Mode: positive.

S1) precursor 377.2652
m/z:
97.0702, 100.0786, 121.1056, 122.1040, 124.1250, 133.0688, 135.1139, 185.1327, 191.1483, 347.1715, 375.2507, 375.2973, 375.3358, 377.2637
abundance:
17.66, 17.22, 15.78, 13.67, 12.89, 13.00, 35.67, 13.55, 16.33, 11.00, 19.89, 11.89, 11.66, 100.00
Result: No formula scored well. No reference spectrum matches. Eluted at 7.1 min.

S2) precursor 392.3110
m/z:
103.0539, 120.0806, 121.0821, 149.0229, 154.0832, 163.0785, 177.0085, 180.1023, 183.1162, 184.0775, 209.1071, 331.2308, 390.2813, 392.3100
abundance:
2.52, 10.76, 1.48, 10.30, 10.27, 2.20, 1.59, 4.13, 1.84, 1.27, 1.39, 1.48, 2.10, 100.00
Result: Tentative composition C22H43NNaO3+. This ion alone may not settle the call. Eluted at 7.5 min.

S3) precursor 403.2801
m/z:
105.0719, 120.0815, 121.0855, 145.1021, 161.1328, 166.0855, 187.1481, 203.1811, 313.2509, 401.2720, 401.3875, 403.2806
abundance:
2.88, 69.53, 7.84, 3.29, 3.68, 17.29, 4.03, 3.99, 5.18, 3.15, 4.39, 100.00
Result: Formula candidates: C20H39N2O6+ 0.21. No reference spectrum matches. Eluted at 7.1 min.

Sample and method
Source given for the study: animalia
Instrument: maXis
Preparation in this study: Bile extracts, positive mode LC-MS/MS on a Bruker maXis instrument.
Material: bile
Method: positive mode LC-MS/MS, maXis
Title: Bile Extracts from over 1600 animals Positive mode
